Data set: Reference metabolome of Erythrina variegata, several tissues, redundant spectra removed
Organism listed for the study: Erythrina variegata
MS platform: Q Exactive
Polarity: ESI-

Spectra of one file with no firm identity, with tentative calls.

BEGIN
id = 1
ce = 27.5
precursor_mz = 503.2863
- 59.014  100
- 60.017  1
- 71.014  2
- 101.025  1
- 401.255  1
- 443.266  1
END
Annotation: By mass alone: 59.014 C2H3O2-. Ranked ion formulas (unconfirmed): C25H43O10- 0.90. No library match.

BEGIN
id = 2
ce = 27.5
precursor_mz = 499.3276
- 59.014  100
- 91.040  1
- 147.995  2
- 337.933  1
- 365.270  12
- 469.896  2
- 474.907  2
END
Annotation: Ion formula probably C27H47O8-. (p = 0.67).
Assigned peaks: 365.270 C22H37O4-; 59.014 C2H3O2-

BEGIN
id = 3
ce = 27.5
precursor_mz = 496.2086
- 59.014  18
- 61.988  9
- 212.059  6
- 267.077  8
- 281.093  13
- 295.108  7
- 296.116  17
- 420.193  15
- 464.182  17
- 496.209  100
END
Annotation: Ion formula probably C26H30N3O7-. (p = 0.56).
Assigned peaks: 496.209 C26H30N3O7- (precursor); 464.182 C25H26N3O6-; 420.193 C24H26N3O4-; 296.116 C17H16N2O3-•; 281.093 C16H13N2O3-; 212.059 C12H8N2O2-•; 59.014 C2H3O2-

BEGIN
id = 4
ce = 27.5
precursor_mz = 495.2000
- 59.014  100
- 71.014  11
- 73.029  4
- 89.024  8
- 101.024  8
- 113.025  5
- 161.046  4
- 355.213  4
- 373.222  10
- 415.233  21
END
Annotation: Precursor loses HPO3 to 415.233. By mass alone: 101.024 C4H5O3-, 89.024 C3H5O3-, 71.014 C3H3O2-, 59.014 C2H3O2-. No formula scored well. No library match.

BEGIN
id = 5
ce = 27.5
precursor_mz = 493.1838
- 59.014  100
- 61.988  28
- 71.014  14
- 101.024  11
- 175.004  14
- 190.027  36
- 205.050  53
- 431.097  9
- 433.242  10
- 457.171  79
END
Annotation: By mass alone: 101.024 C4H5O3-, 71.014 C3H3O2-, 59.014 C2H3O2-. No formula scored well. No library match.

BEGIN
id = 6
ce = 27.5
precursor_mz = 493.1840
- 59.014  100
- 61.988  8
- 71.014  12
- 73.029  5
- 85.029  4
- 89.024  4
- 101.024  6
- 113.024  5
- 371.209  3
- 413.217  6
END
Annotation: Ion formula probably C22H34ClO10-. (p = 0.66).
Candidates for C22H34O10 [M+Cl]-, with the chance of each: CC1=CC(=O)CC(C)(C)C1CCC(C)OC1OC(COC(=O)CC(=O)O)C(O)C(O)C1O, p=0.18; not listed, p=0.82
Assigned peaks: 413.217 C21H33O8-; 113.024 C5H5O3-; 101.024 C4H5O3-; 73.029 C3H5O2-; 71.014 C3H3O2-; 59.014 C2H3O2-

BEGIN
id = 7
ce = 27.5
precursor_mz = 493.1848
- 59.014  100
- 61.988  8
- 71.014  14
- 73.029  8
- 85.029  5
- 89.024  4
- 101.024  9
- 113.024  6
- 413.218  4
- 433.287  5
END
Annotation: Ion formula probably C22H34ClO10-. (p = 0.66).
Candidates for C22H34O10 [M+Cl]-, with the chance of each: CC1=CC(=O)CC(C)(C)C1CCC(C)OC1OC(COC(=O)CC(=O)O)C(O)C(O)C1O, p=0.18; not listed, p=0.82
Assigned peaks: 413.218 C21H33O8-; 113.024 C5H5O3-; 101.024 C4H5O3-; 89.024 C3H5O3-; 85.029 C4H5O2-; 73.029 C3H5O2-; 71.014 C3H3O2-; 59.014 C2H3O2-

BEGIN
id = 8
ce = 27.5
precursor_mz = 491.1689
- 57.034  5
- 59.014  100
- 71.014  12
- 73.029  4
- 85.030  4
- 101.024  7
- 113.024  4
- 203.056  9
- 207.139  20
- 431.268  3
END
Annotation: Ranked ion formulas (unconfirmed): C21H32O11P- 0.71. Top candidate: [M-H]- of C21H33O11P. Under C21H32O11P-: fragment formulas: 207.139 C13H19O2-, 203.056 C8H11O6-, 101.024 C4H5O3-, 71.014 C3H3O2-, 59.014 C2H3O2-, 57.034 C3H5O-. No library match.
